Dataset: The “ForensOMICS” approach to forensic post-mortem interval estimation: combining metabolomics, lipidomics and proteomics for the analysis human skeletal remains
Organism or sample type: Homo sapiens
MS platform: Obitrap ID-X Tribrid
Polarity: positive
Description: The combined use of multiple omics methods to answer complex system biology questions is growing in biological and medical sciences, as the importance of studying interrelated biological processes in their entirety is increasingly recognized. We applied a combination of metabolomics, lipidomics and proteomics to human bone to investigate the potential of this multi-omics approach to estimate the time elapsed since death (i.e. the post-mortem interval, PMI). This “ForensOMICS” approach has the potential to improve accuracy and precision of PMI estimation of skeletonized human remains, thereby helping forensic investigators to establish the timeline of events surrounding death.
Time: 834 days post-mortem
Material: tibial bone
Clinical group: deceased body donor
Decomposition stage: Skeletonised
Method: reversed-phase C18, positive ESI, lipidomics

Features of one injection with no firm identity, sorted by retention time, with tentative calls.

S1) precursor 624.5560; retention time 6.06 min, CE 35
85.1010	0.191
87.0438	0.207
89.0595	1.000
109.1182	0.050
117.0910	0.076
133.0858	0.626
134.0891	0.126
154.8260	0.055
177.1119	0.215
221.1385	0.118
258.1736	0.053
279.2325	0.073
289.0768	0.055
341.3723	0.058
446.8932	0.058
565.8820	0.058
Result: Tentative composition C38H74NO5+. Another ion of the same compound would help confirm this. (p = 0.54).
Fragment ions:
  279.2325 = C18H31O2+
  117.0910 = C6H13O2+
  87.0438 = C4H7O2+
  85.1010 = C6H13+

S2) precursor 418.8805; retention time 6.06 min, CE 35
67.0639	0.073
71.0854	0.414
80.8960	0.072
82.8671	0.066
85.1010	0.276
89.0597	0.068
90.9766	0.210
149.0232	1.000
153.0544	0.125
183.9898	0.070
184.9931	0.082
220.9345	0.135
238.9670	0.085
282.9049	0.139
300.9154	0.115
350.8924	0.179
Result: By mass alone: 153.0544 C8H9O3+, 89.0597 C4H9O2+, 85.1010 C6H13+, 71.0854 C5H11+. The spectrum may be mixed.

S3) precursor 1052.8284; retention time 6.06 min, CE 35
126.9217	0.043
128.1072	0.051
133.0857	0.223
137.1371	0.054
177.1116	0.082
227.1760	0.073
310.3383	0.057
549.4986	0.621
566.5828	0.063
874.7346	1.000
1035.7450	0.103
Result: By mass alone: 128.1072 C7H14NO+. The spectrum may be mixed.

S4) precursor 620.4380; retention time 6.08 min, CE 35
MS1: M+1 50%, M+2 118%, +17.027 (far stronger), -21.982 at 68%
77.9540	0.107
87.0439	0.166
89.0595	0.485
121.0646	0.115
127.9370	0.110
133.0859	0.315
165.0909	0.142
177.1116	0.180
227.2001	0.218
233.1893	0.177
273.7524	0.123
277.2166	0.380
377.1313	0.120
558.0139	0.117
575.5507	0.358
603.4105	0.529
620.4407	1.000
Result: Precursor loses NH3 to 603.4105. By mass alone: 121.0646 C8H9O+, 89.0595 C4H9O2+, 87.0439 C4H7O2+. Possible markers: 89.0595 (polyethylene glycol unit). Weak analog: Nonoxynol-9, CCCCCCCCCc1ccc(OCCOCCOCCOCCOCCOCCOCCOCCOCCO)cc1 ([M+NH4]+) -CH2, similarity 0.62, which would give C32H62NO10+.

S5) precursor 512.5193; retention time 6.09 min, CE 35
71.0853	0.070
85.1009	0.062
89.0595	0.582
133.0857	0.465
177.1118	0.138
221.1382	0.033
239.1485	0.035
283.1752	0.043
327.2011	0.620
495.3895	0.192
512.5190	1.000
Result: By mass alone: 89.0595 C4H9O2+, 85.1009 C6H13+, 71.0853 C5H11+. Possible markers: 89.0595 (polyethylene glycol unit). The spectrum may be mixed.

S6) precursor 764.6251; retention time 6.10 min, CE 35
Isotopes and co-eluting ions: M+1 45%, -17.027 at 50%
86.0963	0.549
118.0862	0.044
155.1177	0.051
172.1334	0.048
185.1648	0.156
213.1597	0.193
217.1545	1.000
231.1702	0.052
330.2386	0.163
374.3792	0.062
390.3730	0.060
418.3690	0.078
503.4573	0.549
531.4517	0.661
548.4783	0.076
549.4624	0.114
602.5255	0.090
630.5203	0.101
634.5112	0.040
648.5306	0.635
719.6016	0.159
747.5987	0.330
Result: Tentative composition C43H82N5O6+. (p = 0.53).
Fragment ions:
  747.5987 = C43H79N4O6+ (loss of NH3)
  719.6016 = C42H79N4O5+ (loss of CH3NO)
  648.5306 = C38H70N3O5+
  630.5203 = C38H68N3O4+
  602.5255 = C37H68N3O3+
  549.4624 = C33H61N2O4+
  548.4783 = C33H62N3O3+
  531.4517 = C33H59N2O3+
  503.4573 = C32H59N2O2+
  418.3690 = C27H48NO2+
  390.3730 = C26H48NO+
  330.2386 = C16H32N3O4+
  231.1702 = C11H23N2O3+
  217.1545 = C10H21N2O3+
  213.1597 = C11H21N2O2+
  185.1648 = C10H21N2O+
  172.1334 = C9H18NO2+
  155.1177 = C8H15N2O+
  118.0862 = C5H12NO2+
  86.0963 = C5H12N+

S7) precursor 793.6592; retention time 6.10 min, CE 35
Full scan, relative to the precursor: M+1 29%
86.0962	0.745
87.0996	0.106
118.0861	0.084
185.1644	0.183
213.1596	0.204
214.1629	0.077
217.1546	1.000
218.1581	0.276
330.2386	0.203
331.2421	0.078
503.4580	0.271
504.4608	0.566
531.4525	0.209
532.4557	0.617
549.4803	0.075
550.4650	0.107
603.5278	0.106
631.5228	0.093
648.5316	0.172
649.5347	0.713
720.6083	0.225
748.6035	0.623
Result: By mass alone: 118.0861 C5H12NO2+, 86.0962 C5H12N+. Possible markers: 86.0962 (leucine or isoleucine immonium).

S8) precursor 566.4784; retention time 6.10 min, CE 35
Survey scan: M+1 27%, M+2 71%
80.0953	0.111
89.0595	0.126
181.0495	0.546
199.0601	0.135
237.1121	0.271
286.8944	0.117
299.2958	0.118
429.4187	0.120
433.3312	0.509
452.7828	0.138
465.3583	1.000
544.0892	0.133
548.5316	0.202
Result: Likely formula C34H60O5 ([M+NH4]+, ion C34H64NO5+). (p = 0.75).
Fragment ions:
  465.3583 = C28H49O5+
  237.1121 = C13H17O4+
  199.0601 = C9H11O5+
  181.0495 = C9H9O4+

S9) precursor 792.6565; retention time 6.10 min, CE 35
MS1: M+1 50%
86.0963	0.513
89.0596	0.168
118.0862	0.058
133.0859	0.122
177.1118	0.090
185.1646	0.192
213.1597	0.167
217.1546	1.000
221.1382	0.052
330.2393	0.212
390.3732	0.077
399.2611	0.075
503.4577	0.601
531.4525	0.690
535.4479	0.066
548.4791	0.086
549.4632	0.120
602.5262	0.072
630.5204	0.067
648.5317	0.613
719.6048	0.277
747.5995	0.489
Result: Precursor loses C2H7N to 747.5995. By mass alone: 118.0862 C5H12NO2+, 89.0596 C4H9O2+, 86.0963 C5H12N+. Possible markers: 89.0596 (polyethylene glycol unit), 86.0963 (leucine or isoleucine immonium).

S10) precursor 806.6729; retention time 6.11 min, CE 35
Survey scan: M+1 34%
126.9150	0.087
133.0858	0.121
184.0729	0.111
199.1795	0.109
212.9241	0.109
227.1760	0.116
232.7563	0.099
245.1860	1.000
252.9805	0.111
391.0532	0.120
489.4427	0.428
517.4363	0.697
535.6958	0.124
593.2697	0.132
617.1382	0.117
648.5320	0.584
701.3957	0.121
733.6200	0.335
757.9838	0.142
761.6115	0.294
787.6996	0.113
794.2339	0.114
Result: No annotation.

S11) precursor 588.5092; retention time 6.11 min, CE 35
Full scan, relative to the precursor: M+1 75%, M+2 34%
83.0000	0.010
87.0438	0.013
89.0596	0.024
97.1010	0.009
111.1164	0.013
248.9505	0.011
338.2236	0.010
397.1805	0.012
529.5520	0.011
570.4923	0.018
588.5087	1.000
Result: Ion formula C36H66N3O3+; adduct and structure open. This scan alone may not settle the call. (p = 0.94).
Fragment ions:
  588.5087 = C36H66N3O3+ (precursor)
  111.1164 = C8H15+
  97.1010 = C7H13+
  87.0438 = C4H7O2+
  83.0000 = C3HNO2+•
Ranked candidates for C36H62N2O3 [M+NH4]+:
  C=C(C)C1CCC2(C(=O)NCCCCCCN)CCC3(C)C(CCC4C5(C)CCC(O)C(C)(CO)C5CCC43C)C12 (27%)
  something else (73%)

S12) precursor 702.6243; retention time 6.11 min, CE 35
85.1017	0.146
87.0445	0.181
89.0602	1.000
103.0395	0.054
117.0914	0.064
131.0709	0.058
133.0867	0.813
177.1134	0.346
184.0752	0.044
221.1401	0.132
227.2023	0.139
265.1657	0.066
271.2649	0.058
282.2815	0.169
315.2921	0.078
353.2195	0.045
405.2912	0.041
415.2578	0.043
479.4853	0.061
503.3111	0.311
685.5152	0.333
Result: By mass alone: 117.0914 C6H13O2+, 103.0395 C4H7O3+, 89.0602 C4H9O2+, 87.0445 C4H7O2+, 85.1017 C6H13+. Possible markers: 89.0602 (polyethylene glycol unit). The spectrum may be mixed.

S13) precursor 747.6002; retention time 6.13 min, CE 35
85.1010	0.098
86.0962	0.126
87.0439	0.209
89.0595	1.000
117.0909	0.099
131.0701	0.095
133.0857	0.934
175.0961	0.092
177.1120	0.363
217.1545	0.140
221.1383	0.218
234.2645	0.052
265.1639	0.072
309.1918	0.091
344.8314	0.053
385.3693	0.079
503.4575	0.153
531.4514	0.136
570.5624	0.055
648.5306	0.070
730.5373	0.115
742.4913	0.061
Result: By mass alone: 131.0701 C6H11O3+, 117.0909 C6H13O2+, 89.0595 C4H9O2+, 87.0439 C4H7O2+, 86.0962 C5H12N+, 85.1010 C6H13+. Possible markers: 89.0595 (polyethylene glycol unit). The spectrum may be mixed.

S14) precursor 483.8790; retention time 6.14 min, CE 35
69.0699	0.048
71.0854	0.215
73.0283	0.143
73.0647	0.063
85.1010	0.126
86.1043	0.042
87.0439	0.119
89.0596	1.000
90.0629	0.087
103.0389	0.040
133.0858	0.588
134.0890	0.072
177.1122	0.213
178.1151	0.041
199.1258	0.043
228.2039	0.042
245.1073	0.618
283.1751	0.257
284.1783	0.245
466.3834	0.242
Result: By mass alone: 89.0596 C4H9O2+, 87.0439 C4H7O2+, 85.1010 C6H13+, 73.0647 C4H9O+, 73.0283 C3H5O2+, 71.0854 C5H11+. Possible markers: 89.0596 (polyethylene glycol unit). The spectrum may be mixed.

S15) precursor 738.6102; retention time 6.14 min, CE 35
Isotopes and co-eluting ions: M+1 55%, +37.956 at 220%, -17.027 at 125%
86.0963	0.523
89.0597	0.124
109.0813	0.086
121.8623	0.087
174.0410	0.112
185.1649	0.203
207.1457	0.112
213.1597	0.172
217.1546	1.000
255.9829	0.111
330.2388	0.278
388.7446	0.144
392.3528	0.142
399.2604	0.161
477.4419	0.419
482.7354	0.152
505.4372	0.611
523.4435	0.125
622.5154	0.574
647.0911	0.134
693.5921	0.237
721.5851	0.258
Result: By mass alone: 174.0410 C7H4N5O+, 89.0597 C4H9O2+, 86.0963 C5H12N+. Possible markers: 86.0963 (leucine or isoleucine immonium). Ranked ion formulas (unconfirmed): C41H80N5O6+ (80% of fragment height).

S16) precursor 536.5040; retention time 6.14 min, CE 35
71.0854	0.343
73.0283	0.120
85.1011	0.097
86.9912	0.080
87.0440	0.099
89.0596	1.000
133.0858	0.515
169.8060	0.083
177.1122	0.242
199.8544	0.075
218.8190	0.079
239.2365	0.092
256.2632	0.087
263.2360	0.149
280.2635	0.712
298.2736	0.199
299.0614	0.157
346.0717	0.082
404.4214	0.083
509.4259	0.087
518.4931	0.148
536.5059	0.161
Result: By mass alone: 89.0596 C4H9O2+, 87.0440 C4H7O2+, 85.1011 C6H13+, 73.0283 C3H5O2+, 71.0854 C5H11+. Possible markers: 89.0596 (polyethylene glycol unit). The spectrum may be mixed.

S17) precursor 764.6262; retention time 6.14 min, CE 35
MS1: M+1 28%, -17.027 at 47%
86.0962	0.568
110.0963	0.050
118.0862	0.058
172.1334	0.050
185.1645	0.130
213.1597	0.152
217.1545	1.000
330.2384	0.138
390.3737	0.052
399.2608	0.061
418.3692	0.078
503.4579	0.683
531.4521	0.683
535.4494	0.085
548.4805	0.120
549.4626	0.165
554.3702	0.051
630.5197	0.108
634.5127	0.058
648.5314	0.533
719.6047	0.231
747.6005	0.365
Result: Tentative composition C43H82N5O6+. (p = 0.53).
Fragment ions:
  747.6005 = C43H79N4O6+ (loss of NH3)
  719.6047 = C42H79N4O5+ (loss of CH3NO)
  648.5314 = C38H70N3O5+
  634.5127 = C37H68N3O5+
  630.5197 = C38H68N3O4+
  549.4626 = C33H61N2O4+
  548.4805 = C35H64O4+•
  531.4521 = C33H59N2O3+
  503.4579 = C32H59N2O2+
  390.3737 = C26H48NO+
  330.2384 = C16H32N3O4+
  217.1545 = C10H21N2O3+
  213.1597 = C11H21N2O2+
  185.1645 = C10H21N2O+
  172.1334 = C9H18NO2+
  118.0862 = C5H12NO2+
  110.0963 = C7H12N+
  86.0962 = C5H12N+

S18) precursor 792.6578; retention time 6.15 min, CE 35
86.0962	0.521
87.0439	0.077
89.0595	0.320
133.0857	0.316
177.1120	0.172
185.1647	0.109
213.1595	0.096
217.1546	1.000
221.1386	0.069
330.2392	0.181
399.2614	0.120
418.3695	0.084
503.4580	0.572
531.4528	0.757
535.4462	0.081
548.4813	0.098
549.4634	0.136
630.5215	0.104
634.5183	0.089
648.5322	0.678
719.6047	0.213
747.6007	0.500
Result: Precursor loses C2H7N to 747.6007. By mass alone: 89.0595 C4H9O2+, 87.0439 C4H7O2+, 86.0962 C5H12N+. Possible markers: 89.0595 (polyethylene glycol unit), 86.0962 (leucine or isoleucine immonium). The spectrum may be mixed.

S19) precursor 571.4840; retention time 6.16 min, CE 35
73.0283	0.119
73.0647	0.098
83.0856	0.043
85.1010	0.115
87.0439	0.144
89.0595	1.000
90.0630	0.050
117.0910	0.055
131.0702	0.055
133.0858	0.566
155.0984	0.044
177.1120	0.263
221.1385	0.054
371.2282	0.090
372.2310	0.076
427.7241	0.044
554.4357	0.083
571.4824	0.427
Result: Tentative composition C36H63N2O3+. Another ion of the same compound would help confirm this. (p = 0.78) The spectrum may be mixed.
Fragment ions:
  571.4824 = C36H63N2O3+ (precursor)
  131.0702 = C6H11O3+
  117.0910 = C6H13O2+
  87.0439 = C4H7O2+
  85.1010 = C6H13+
  83.0856 = C6H11+
  73.0647 = C4H9O+
  73.0283 = C3H5O2+

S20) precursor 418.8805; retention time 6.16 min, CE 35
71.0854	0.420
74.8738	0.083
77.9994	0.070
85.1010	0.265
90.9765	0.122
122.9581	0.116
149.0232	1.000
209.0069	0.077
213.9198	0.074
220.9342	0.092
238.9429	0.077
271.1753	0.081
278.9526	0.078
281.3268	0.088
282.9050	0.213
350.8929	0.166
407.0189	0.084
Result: By mass alone: 85.1010 C6H13+, 71.0854 C5H11+. The spectrum may be mixed.

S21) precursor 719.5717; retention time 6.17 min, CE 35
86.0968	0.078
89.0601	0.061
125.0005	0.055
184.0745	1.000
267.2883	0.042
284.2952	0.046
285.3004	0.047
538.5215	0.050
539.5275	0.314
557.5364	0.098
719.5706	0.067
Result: Likely formula C39H79N2O7P ([M+H]+, ion C39H80N2O7P+). This scan alone may not settle the call. (p = 0.78).
Fragment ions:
  719.5706 = C39H80N2O7P+ (precursor)
  539.5275 = C37H67N2+
  284.2952 = C18H38NO+
  184.0745 = C12H10NO+
  125.0005 = C2H6O4P+
  86.0968 = C5H12N+

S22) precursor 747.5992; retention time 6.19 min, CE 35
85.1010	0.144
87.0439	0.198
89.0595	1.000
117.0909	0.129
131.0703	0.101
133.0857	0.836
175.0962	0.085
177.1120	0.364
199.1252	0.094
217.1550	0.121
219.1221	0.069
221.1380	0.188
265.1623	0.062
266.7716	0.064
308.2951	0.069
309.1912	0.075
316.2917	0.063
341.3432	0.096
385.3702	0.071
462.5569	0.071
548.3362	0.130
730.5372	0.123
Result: By mass alone: 131.0703 C6H11O3+, 117.0909 C6H13O2+, 89.0595 C4H9O2+, 87.0439 C4H7O2+, 85.1010 C6H13+. Possible markers: 89.0595 (polyethylene glycol unit).
